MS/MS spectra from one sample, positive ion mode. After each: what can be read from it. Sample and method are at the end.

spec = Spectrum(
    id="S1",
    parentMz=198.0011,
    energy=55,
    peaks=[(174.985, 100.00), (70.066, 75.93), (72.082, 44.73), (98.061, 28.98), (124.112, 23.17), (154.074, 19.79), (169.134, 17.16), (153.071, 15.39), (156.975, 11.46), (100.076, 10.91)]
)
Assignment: No confident formula. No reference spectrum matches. tR 2.9 min.

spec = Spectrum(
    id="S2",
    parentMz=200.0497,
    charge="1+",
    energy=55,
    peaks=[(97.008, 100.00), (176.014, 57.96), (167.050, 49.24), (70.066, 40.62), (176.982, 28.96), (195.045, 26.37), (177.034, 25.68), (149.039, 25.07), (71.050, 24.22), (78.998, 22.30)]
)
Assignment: By mass alone: 71.050 C4H7O+, 70.066 C4H8N+. No confident formula. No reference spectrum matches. The spectrum may be mixed. tR 3.0 min.

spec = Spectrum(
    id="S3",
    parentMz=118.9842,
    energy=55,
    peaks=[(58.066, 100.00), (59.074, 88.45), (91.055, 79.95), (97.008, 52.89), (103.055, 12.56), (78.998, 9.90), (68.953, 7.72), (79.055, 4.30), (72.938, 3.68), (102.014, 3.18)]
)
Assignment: No confident formula. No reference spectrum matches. tR 3.0 min.

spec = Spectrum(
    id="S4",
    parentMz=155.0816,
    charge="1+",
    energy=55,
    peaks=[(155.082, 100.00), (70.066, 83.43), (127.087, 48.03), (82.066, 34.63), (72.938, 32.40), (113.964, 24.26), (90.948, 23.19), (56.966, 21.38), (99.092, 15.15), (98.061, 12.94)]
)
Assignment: Neutral losses: CO to 127.087. [M+H]+ of C7H10N2O2; a weak lead is Cyclo-prolylglycine, O=C1NCC(=O)N2CCCC12 or something close to it. Confidence 0.69. tR 3.0 min.
Ranked candidates for C7H10N2O2 [M+H]+: Cyclo-prolylglycine, O=C1NCC(=O)N2CCCC12 0.69 | not listed 0.31

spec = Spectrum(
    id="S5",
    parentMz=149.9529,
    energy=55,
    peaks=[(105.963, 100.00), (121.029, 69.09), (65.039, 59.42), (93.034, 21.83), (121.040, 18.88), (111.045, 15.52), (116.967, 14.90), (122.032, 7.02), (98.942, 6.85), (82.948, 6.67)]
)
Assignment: Neutral losses: CO2 to 105.963. No confident formula. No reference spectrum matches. tR 2.9 min.

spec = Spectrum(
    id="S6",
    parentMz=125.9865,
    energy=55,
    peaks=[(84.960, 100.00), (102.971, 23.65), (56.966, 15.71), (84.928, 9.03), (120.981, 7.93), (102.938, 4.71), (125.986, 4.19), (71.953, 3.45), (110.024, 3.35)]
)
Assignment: Probably not a sample metabolite as such: calcium adduct ion, CaC3H4NO2+. Confidence 0.65. tR 2.9 min.

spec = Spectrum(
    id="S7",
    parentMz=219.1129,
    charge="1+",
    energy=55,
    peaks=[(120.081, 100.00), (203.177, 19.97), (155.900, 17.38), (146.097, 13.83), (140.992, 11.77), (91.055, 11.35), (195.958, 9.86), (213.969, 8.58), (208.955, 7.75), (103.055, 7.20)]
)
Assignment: C12H15N2O2+; most likely C12H14N2O2 as [M+H]+. No structure assigned. A better scan would help confirm this. Confidence 0.78. tR 2.9 min.
Ranked candidates for C12H14N2O2 [M+H]+: Cyclo(L-Phe-Ala), CC1NC(=O)C(Cc2ccccc2)NC1=O 0.24 | not listed 0.76

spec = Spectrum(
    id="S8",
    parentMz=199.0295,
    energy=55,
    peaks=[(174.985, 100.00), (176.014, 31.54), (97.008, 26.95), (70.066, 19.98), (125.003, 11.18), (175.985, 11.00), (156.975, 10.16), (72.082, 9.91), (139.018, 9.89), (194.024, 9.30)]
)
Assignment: No confident formula. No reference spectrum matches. tR 2.9 min.

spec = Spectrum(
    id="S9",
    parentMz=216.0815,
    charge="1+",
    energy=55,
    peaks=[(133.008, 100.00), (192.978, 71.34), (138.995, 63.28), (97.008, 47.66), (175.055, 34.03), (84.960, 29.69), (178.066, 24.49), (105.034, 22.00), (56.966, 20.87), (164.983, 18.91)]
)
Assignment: Probably not a sample metabolite as such: calcium adduct ion, CaC10H14N3+. Confidence 0.57. tR 3.0 min.

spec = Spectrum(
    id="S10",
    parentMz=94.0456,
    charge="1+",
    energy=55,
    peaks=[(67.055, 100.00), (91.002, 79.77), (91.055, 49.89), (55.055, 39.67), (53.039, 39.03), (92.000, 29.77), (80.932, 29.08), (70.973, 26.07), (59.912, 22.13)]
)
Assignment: No confident formula. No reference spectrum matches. tR 3.0 min.

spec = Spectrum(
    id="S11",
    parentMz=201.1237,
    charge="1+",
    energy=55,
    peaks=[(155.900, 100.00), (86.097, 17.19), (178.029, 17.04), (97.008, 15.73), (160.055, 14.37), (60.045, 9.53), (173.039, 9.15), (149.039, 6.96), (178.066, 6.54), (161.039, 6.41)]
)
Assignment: Tentative composition C9H17N2O3+. A better scan would help confirm this. Some main peaks are unassigned, so the spectrum may be mixed. The spectrum may be mixed. tR 3.0 min.

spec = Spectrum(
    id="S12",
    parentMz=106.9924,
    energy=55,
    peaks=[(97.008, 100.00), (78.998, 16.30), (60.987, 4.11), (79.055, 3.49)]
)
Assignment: Probably not a sample metabolite as such: aluminium adduct ion, AlCH4O4+. Confidence 0.80. tR 2.9 min.

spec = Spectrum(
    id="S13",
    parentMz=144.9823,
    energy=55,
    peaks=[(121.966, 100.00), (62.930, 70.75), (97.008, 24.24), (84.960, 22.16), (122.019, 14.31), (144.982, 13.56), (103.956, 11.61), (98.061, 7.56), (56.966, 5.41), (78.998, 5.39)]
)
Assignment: Reads as inorganic or metal-containing ion. Confidence 0.80. tR 3.0 min.

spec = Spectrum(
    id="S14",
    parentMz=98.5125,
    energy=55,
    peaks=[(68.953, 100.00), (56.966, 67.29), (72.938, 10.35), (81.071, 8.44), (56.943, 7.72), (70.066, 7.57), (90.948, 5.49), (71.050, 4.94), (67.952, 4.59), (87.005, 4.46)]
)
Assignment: No confident formula. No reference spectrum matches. The spectrum may be mixed. tR 2.9 min.

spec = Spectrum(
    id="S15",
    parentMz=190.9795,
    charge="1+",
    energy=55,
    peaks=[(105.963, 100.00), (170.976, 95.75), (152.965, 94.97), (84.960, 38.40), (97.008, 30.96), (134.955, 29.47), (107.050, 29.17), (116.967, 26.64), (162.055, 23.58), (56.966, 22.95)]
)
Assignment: Reads as inorganic or metal-containing ion. Confidence 0.80. tR 3.0 min.

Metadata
Sample origin: Bacteroides fragilis
Acquired on: Thermo Q-Exactive HF
Method: Fmoc-derivatization-LC-HRMS
Material: microbial cells
Treatment: 13C-labelled inulin tracer
Time: 24 h
Strain: ATCC 25285
Run details: sample source: Bacteroides fragilis cells
Title: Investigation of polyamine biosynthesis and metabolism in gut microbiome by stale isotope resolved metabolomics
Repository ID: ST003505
